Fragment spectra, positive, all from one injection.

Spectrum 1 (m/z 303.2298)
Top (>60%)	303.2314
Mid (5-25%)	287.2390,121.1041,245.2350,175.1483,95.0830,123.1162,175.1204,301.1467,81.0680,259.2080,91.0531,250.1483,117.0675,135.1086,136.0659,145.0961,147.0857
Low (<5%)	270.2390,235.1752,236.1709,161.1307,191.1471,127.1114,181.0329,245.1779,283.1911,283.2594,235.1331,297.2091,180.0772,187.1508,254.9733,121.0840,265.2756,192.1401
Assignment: Small ions: 127.1114 C8H15O+, 123.1162 C9H15+. No formula scored well. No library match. RT = 9.9 min

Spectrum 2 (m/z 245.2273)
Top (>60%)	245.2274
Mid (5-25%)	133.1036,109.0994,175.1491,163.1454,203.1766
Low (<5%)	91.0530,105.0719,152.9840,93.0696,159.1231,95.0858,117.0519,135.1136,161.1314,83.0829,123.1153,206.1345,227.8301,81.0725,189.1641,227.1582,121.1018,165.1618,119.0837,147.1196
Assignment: Composition C18H29+; not identified further. Possibly formed in the source. RT = 9.9 min

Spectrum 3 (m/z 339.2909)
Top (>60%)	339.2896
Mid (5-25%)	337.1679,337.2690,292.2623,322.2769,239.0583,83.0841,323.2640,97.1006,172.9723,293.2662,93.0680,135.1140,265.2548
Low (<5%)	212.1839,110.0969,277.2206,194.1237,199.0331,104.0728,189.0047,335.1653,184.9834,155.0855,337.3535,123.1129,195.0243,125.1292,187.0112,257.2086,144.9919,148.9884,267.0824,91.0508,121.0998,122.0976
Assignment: Composition C21H39O3+; not identified further. A better scan would help confirm this. RT = 9.9 min

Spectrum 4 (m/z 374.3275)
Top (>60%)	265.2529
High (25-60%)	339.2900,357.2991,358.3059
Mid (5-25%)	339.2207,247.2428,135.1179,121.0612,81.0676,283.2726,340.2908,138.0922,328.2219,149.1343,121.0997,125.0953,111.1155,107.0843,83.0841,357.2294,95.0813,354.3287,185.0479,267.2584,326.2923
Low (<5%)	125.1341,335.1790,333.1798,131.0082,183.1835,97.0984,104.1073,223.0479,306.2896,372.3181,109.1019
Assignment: Ion C21H44NO4+, likely [M+NH4]+ of C21H40O4; structure open. A better scan would help confirm this. RT = 9.9 min.
Peak assignments: 357.2991 C21H41O4+ (NH3 lost); 339.2900 C21H39O3+ (H2O + NH3 lost); 265.2529 C18H33O+ (C3H11NO3 lost); 125.0953 C8H13O+; 109.1019 C8H13+

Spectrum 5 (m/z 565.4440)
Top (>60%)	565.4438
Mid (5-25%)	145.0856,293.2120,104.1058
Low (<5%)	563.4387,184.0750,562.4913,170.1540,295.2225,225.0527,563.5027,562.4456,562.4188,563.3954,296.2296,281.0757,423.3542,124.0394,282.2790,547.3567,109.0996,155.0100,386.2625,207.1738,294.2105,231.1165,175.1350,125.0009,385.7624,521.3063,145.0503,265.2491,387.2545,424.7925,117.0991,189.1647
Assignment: Tentatively the lipid LPC O-22:1 (C30H62NO6P, [M+H]+). What was isolated is the M+1 isotope of that ion. RT = 10.0 min

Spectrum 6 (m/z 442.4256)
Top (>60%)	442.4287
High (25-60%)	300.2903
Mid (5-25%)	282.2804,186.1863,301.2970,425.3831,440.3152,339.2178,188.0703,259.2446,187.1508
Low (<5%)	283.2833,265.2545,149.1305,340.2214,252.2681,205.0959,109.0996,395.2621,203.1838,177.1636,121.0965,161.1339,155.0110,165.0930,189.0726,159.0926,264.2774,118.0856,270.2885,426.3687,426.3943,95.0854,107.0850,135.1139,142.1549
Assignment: Small ions: 121.0965 C4H13N2O2+, 118.0856 C5H12NO2+, 107.0850 C8H11+, 95.0854 C7H11+. No formula scored well. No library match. RT = 10.0 min

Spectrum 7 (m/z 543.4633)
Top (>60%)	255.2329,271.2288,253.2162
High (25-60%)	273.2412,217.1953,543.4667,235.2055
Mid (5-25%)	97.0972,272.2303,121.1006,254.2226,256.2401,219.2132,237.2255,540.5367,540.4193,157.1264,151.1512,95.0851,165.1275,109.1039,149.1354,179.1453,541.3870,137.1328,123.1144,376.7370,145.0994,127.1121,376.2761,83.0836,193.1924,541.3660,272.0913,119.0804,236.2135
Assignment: Tentative composition C32H63O6+. A better scan would help confirm this. RT = 10.0 min

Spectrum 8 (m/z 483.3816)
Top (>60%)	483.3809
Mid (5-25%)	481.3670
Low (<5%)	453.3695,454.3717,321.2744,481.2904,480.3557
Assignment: Composition C30H52NaO3+; not identified further. A better scan would help confirm this. RT = 10.0 min

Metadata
Sample origin: Mus musculus
Instrument: maXis
Preparation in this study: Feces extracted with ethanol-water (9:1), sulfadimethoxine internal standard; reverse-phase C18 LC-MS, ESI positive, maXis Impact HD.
Time: 6 months
Method: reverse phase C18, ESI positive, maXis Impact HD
Health: no IgA
Antibiotics: none
Extract: ethanol-water (9:1)
Genotype: Iga knockout
Treatment: normal chow diet
Material: feces
Strain: C57Bl/6
Study: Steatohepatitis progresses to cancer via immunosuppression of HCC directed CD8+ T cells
